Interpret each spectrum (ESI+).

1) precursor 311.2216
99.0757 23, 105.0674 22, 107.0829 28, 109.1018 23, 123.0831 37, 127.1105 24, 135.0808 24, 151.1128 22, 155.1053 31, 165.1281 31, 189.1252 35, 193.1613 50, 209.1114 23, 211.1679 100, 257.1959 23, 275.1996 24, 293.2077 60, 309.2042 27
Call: The ion is C18H31O4+. A better scan would help confirm this. RT 3.6 min.

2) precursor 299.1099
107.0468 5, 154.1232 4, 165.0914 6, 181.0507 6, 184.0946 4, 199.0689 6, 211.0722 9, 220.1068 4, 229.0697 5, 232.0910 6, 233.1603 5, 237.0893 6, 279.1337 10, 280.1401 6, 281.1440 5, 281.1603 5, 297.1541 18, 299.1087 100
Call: Tentative composition C12H20NaO7+. A better scan would help confirm this. RT 3.6 min.

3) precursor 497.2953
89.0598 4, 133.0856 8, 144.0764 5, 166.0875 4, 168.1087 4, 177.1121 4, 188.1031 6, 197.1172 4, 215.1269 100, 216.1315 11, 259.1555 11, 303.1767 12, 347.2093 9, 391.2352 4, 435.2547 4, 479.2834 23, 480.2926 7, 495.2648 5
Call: Tentative composition C23H45O11+. A better scan would help confirm this. RT 3.6 min.
Candidates for C23H44O11 [M+H]+, with the chance of each: C#CCOCCOCCOCCOCCOCCOCCOCCOCCOCCOCCO (13%); something else (87%)
Annotated peaks: 89.0598 C4H9O2+; 133.0856 C6H13O3+; 177.1121 C8H17O4+; 197.1172 C11H17O3+; 215.1269 C11H19O4+; 479.2834 C23H43O10+

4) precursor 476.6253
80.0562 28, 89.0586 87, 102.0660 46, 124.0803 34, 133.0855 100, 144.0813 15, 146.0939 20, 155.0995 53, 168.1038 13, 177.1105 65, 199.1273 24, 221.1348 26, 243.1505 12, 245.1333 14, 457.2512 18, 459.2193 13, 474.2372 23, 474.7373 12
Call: By mass alone: 133.0855 C6H13O3+, 89.0586 C4H9O2+. Commonly read as 133.0855 (polyethylene glycol unit), 89.0586 (polyethylene glycol unit), though other structures fit. Formula: undetermined. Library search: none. RT 3.6 min.

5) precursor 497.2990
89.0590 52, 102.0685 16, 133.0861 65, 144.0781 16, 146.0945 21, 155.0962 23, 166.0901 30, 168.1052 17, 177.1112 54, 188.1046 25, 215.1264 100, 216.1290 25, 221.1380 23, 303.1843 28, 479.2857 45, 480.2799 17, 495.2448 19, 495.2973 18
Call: Neutral losses: H2O to 479.2857. By mass alone: 133.0861 C6H13O3+, 89.0590 C4H9O2+. Commonly read as 133.0861 (polyethylene glycol unit), 89.0590 (polyethylene glycol unit), though other structures fit. Formula: undetermined. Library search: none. RT 3.7 min.

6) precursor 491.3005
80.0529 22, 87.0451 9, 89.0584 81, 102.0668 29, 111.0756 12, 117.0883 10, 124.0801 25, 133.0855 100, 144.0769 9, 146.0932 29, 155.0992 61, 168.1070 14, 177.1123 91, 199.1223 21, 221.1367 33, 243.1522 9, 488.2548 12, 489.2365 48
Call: Tentative composition C28H43O7+. A better scan would help confirm this. RT 3.7 min.

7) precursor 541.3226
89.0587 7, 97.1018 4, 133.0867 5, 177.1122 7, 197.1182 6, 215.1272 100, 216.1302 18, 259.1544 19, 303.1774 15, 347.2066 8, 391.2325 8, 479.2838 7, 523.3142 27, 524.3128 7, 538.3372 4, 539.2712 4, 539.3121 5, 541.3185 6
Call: Tentative composition C25H49O12+. A better scan would help confirm this. RT 3.7 min.
Candidates for C25H48O12 [M+H]+, with the chance of each: O=C(O)CCCCCCCC(=O)OCCOCCOCCOCCOCCOCCOCCOCCO (in silico) (11%); something else (89%)
Annotated peaks: 89.0587 C4H9O2+; 177.1122 C8H17O4+; 215.1272 C11H19O4+; 347.2066 C17H31O7+; 391.2325 C19H35O8+; 479.2838 C23H43O10+

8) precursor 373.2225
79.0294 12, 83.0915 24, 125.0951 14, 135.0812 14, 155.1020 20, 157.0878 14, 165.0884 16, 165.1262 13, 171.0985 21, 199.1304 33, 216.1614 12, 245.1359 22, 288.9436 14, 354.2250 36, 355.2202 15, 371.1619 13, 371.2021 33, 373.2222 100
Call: Tentative composition C19H33O7+. A better scan would help confirm this. Much of the strong signal is not assigned to this ion. RT 3.8 min.

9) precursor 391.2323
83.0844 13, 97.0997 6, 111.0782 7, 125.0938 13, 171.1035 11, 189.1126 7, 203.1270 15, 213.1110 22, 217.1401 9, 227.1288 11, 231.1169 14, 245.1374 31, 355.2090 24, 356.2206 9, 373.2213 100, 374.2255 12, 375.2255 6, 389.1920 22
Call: Tentative composition C19H35O8+. A better scan would help confirm this. RT 3.8 min.
Candidates for C19H34O8 [M+H]+, with the chance of each: CCC(CC(C)C(=O)OCC(O)COC(=O)CCCCCCO)C(=O)OC (13%); something else (87%)
Annotated peaks: 83.0844 C6H11+; 203.1270 C10H19O4+; 213.1110 C11H17O4+; 245.1374 C12H21O5+; 355.2090 C19H31O6+; 373.2213 C19H33O7+

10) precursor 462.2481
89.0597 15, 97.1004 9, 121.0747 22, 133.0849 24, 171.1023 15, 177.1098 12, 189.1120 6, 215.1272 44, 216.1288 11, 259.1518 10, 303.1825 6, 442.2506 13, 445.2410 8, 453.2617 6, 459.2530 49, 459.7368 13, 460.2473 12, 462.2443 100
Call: By mass alone: 97.1004 C7H13+, 89.0597 C4H9O2+. Commonly read as 89.0597 (polyethylene glycol unit), though other structures fit. Formula: undetermined. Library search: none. RT 3.8 min.

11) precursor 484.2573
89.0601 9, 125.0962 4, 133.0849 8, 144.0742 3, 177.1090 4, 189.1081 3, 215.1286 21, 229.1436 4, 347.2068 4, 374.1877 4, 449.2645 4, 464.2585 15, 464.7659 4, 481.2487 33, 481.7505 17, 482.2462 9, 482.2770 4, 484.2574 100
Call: By mass alone: 125.0962 C8H13O+, 89.0601 C4H9O2+. Commonly read as 89.0601 (polyethylene glycol unit), though other structures fit. Formula: undetermined. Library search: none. RT 3.8 min.

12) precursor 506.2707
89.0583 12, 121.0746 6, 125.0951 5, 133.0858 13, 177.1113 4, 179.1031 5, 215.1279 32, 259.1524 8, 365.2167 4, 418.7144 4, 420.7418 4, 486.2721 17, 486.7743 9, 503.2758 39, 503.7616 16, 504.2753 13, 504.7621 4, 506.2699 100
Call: Tentative composition C25H41NNaO8+. This ion alone may not settle the call. RT 3.9 min.

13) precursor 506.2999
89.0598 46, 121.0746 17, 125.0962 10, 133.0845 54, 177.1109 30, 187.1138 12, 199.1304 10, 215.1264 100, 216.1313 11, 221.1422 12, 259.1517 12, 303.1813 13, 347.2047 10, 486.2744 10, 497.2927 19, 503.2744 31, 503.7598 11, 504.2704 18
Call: By mass alone: 125.0962 C8H13O+, 89.0598 C4H9O2+. Commonly read as 89.0598 (polyethylene glycol unit), though other structures fit. Formula: undetermined. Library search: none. RT 3.9 min.

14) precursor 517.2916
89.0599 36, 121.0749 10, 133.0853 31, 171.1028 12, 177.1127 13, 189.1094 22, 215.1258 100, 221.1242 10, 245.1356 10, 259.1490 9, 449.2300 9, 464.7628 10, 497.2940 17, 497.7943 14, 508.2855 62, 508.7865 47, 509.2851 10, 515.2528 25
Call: By mass alone: 133.0853 C6H13O3+, 121.0749 C7H9N2+, 89.0599 C4H9O2+. Commonly read as 133.0853 (polyethylene glycol unit), 89.0599 (polyethylene glycol unit), though other structures fit. Formula: undetermined. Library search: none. RT 3.9 min.

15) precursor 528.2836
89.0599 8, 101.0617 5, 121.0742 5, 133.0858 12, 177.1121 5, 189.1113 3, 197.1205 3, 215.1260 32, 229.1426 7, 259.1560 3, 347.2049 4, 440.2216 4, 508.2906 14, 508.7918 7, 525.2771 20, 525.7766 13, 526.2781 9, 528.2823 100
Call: By mass alone: 133.0858 C6H13O3+, 89.0599 C4H9O2+. Commonly read as 133.0858 (polyethylene glycol unit), 89.0599 (polyethylene glycol unit), though other structures fit. Formula: undetermined. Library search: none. RT 3.9 min.
